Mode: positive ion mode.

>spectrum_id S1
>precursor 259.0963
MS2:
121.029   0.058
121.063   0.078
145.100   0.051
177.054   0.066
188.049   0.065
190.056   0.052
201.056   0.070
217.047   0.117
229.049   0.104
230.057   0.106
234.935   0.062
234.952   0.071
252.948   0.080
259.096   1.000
Best ion formula, uncertain: C15H15O4+. Observed at 4.2 min.

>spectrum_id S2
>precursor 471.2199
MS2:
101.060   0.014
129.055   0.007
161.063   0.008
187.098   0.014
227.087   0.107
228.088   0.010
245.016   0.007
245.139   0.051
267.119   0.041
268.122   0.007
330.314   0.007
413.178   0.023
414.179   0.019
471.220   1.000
Best ion formula, uncertain: C21H36NaO10+. A better scan would help confirm this. Observed at 4.3 min.

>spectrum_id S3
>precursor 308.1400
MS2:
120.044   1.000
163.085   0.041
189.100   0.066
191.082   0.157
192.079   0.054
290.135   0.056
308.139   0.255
Likely formula C18H17N3O2 ([M+H]+, ion C18H18N3O2+). A better scan would help confirm this. Estimated probability 0.71. Observed at 3.8 min.
Peak assignments: 308.139 C18H18N3O2+ (precursor) | 192.079 C14H10N+ | 191.082 C10H11N2O2+ | 120.044 C7H6NO+

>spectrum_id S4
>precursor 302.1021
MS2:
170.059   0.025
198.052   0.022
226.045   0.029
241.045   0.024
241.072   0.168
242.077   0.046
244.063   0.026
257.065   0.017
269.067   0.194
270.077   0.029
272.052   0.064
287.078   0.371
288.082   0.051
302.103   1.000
Likely formula C16H15NO5 ([M+H]+, ion C16H16NO5+). A better scan would help confirm this. Estimated probability 0.77. Observed at 4.4 min.
Candidates for C16H15NO5 [M+H]+, with the chance of each: Citrusinine I, COc1cc(O)c2c(=O)c3cccc(O)c3n(C)c2c1OC 7% | Citpressine I, COc1cc(O)c2c(=O)c3ccc(O)c(OC)c3n(C)c2c1 4% | grandisine I, COc1cc(O)c2c(=O)c3ccc(OC)c(O)c3n(C)c2c1 3% | COc1cc2c(c(OC)c1O)c(=O)c1cccc(O)c1n2C (in silico) 3% | not listed 83%
Peak assignments: 302.103 C16H16NO5+ (precursor) | 287.078 C15H13NO5+• | 269.067 C15H11NO4+• | 241.072 C14H11NO3+• | 170.059 C11H8NO+

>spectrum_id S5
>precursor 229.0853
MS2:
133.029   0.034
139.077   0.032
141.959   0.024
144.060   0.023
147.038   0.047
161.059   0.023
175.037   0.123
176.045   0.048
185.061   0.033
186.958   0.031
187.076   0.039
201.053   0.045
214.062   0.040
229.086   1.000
Best ion formula, uncertain: C14H13O3+. Observed at 4.2 min.

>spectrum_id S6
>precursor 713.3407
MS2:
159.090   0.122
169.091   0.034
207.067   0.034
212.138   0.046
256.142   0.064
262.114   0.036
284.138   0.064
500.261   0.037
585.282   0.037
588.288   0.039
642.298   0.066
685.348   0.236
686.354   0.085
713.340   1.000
Likely formula C37H44N8O7 ([M+H]+, ion C37H45N8O7+). Estimated probability 0.93. Observed at 4.0 min.
Candidates for C37H44N8O7 [M+H]+, with the chance of each: CC1NC(=O)CNC(=O)CNC(=O)C(Cc2ccccc2)NC(=O)C(Cc2c[nH]c3ccccc23)NC(=O)C2CCCN2C(=O)C2CCCN2C1=O (in silico) 21% | not listed 79%
Peak assignments: 713.340 C37H45N8O7+ (precursor) | 642.298 C34H40N7O6+ | 588.288 C31H38N7O5+ | 284.138 C16H18N3O2+ | 262.114 C8H16N5O5+ | 212.138 C10H18N3O2+ | 207.067 C12H7N4+

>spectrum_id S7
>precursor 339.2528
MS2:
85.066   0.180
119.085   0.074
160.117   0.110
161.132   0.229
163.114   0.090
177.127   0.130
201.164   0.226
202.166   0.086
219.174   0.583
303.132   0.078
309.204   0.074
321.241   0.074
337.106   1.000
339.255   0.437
Ion formula C20H35O4+; adduct and structure open. Observed at 4.3 min.

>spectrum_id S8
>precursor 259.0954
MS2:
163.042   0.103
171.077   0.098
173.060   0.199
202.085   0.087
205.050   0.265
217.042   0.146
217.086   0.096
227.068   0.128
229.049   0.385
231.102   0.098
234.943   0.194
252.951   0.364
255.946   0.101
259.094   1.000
Neutral losses: CH4O to 227.068. Observed at 4.4 min.

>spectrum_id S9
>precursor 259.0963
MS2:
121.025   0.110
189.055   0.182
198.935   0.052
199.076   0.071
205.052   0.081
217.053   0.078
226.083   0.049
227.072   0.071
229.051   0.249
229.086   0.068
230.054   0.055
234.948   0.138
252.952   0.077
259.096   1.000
Best ion formula, uncertain: C15H15O4+. Observed at 4.1 min.

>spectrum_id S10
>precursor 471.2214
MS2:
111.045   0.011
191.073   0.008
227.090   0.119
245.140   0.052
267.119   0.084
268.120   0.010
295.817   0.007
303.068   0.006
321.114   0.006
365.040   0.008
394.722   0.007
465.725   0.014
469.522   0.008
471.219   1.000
Likely formula C21H36O10 ([M+Na]+, ion C21H36NaO10+). A better scan would help confirm this. Estimated probability 0.82. Observed at 4.2 min.
Peak assignments: 471.219 C21H36NaO10+ (precursor) | 321.114 C11H22NaO9+ | 267.119 C12H20NaO5+ | 227.090 C11H15O5+

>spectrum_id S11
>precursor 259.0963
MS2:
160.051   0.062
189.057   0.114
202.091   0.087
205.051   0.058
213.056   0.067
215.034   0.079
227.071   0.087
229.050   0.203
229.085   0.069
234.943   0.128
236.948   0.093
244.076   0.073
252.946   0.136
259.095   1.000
Best ion formula, uncertain: C15H15O4+. Observed at 4.1 min.

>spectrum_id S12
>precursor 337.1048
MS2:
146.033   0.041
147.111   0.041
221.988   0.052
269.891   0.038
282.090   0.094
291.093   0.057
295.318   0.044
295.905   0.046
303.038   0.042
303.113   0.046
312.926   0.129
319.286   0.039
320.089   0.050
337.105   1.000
Best ion formula, uncertain: C18H18NaO5+. This ion alone may not settle the call. Observed at 4.4 min.

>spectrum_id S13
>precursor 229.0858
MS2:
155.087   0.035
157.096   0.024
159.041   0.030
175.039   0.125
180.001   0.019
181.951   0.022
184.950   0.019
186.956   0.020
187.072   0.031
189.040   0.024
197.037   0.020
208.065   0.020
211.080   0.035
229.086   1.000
Best ion formula, uncertain: C14H13O3+. Observed at 4.1 min.

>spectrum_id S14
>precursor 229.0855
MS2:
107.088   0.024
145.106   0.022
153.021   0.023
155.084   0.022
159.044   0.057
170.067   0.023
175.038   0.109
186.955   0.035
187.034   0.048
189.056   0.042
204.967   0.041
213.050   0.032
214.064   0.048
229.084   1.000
Ion formula C14H13O3+; adduct and structure open. Observed at 4.0 min.

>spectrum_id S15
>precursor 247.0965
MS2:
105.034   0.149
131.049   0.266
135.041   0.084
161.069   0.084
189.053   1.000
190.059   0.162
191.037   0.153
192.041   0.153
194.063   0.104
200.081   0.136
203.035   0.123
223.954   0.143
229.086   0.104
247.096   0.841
Likely formula C14H14O4 ([M+H]+, ion C14H15O4+). Estimated probability 0.83. Observed at 3.8 min.
Candidates for C14H14O4 [M+H]+, with the chance of each: 8-methoxy-3-methylidene-4-(2-oxopropyl)-4H-chromen-2-one, C=C1C(=O)Oc2c(OC)cccc2C1CC(C)=O 10% | 7-methoxy-8-(3-oxobutyl)chromen-2-one, COc1ccc2ccc(=O)oc2c1CCC(C)=O 5% | 5-(4-methoxyphenyl)-2-(2-oxopropyl)furan-3-one, COc1ccc(C2=CC(=O)C(CC(C)=O)O2)cc1 4% | not listed 81%
Peak assignments: 247.096 C14H15O4+ (precursor) | 229.086 C14H13O3+ | 192.041 C10H8O4+• | 189.053 C11H9O3+ | 131.049 C9H7O+

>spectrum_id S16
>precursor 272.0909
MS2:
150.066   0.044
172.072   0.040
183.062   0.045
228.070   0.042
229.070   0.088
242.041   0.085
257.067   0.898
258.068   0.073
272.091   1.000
Ion formula C15H14NO4+; adduct and structure open. A better scan would help confirm this. Estimated probability 0.93. Observed at 4.4 min.
Peak assignments: 272.091 C15H14NO4+ (precursor) | 257.067 C14H11NO4+•

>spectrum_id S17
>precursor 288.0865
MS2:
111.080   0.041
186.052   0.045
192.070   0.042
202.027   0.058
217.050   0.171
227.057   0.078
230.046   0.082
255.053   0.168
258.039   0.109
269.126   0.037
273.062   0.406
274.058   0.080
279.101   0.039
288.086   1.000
Likely formula C15H13NO5 ([M+H]+, ion C15H14NO5+). Estimated probability 0.80. Observed at 4.0 min.
Candidates for C15H13NO5 [M+H]+, with the chance of each: Citrusinine II, COc1c(O)cc(O)c2c(=O)c3cccc(O)c3n(C)c12 23% | Grandisine III, COc1c(O)ccc2c(=O)c3c(O)cc(O)cc3n(C)c12 8% | 1,3,5-trihydroxy-2-methoxy-10-methylacridin-9-one, COc1c(O)cc2c(c1O)c(=O)c1cccc(O)c1n2C 5% | not listed 64%
Peak assignments: 288.086 C15H14NO5+ (precursor) | 273.062 C14H11NO5+• | 258.039 C13H8NO5+ | 255.053 C14H9NO4+• | 227.057 C13H9NO3+• | 217.050 C12H9O4+ | 202.027 C11H6O4+• | 186.052 C8H10O5+•

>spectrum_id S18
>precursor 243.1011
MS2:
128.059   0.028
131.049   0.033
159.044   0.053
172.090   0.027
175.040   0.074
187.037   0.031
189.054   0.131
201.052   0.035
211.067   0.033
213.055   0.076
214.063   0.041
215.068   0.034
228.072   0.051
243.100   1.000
Ion formula C15H15O3+; adduct and structure open. A better scan would help confirm this. Observed at 4.0 min.

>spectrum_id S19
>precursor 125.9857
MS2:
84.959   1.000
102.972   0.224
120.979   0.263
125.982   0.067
Reads as calcium adduct ion (CaC3H4NO2+). Estimated probability 0.65. Observed at 4.4 min.

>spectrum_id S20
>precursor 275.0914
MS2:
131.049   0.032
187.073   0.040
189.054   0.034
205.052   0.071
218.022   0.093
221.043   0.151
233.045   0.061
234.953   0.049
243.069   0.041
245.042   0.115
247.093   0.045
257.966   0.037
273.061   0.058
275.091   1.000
Ion formula C15H15O5+; adduct and structure open. Observed at 4.4 min.

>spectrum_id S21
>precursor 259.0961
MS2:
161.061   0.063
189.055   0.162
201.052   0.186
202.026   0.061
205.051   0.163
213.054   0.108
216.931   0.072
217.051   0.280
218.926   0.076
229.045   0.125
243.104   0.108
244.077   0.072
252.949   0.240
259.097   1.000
Ion formula C15H15O4+; adduct and structure open. Observed at 4.4 min.

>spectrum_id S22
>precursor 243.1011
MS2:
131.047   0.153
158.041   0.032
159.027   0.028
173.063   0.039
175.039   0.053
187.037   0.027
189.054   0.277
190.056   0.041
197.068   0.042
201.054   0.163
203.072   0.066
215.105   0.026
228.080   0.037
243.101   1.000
Ion formula C15H15O3+; adduct and structure open. A better scan would help confirm this. Estimated probability 0.97. Observed at 4.0 min.
Candidates, with the chance of each: Auraptenol, C=C(C)C(O)Cc1c(OC)ccc2ccc(=O)oc12 as [M+H-H2O]+ 4% | Meranzin, COc1ccc2ccc(=O)oc2c1CC(O)C(C)(C)O as [M+H-2H2O]+ 3% | Micromarin F, COc1ccc2ccc(=O)oc2c1CC=C(C)CO as [M+H-H2O]+ 3% | not listed 90%
Peak assignments: 243.101 C15H15O3+ (precursor) | 215.105 C14H15O2+ | 201.054 C12H9O3+ | 189.054 C11H9O3+ | 175.039 C10H7O3+

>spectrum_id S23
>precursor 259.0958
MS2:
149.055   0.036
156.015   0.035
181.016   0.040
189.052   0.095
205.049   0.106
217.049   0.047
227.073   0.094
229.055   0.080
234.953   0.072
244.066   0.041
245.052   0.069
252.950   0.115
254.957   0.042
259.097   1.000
Best ion formula, uncertain: C15H15O4+. Observed at 4.3 min.

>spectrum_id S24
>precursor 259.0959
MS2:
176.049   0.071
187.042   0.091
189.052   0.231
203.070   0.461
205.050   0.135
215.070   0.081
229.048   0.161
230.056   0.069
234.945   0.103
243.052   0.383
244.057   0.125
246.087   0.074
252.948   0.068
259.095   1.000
Likely formula C15H14O4 ([M+H]+, ion C15H15O4+). Observed at 4.0 min.

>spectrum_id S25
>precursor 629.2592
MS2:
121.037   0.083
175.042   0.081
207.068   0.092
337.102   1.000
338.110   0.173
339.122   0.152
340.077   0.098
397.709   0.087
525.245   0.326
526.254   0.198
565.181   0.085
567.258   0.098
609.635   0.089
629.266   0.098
Best ion formula, uncertain: C31H42NaO12+. A better scan would help confirm this. Estimated probability 0.70. Observed at 3.8 min.
Peak assignments: 567.258 C30H40NaO9+ | 339.122 C20H19O5+ | 338.110 C18H19NaO5+•

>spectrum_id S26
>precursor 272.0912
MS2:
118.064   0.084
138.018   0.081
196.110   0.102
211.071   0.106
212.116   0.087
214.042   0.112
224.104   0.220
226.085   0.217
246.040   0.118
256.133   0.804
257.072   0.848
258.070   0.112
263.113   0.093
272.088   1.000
Neutral losses: CH2O2 to 226.085. By mass alone: 118.064 C8H8N+. Observed at 4.5 min.

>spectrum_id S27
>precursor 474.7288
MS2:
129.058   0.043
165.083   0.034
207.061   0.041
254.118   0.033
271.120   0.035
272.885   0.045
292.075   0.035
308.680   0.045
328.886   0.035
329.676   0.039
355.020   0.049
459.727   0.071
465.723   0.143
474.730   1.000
Unknown. Observed at 4.2 min.

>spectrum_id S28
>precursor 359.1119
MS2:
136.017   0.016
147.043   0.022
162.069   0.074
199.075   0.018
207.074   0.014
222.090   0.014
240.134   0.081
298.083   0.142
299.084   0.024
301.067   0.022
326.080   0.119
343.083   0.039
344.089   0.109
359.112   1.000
Likely formula C19H18O7 ([M+H]+, ion C19H19O7+). Observed at 4.1 min.

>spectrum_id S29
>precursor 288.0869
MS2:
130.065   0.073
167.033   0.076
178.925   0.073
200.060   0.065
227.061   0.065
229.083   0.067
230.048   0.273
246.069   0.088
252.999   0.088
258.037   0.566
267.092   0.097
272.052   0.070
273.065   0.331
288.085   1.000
Ion formula C15H14NO5+; adduct and structure open. A better scan would help confirm this. Observed at 4.1 min.

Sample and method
Sample origin: Citrus sinensis
Acquired on: maXis 4G
Preparation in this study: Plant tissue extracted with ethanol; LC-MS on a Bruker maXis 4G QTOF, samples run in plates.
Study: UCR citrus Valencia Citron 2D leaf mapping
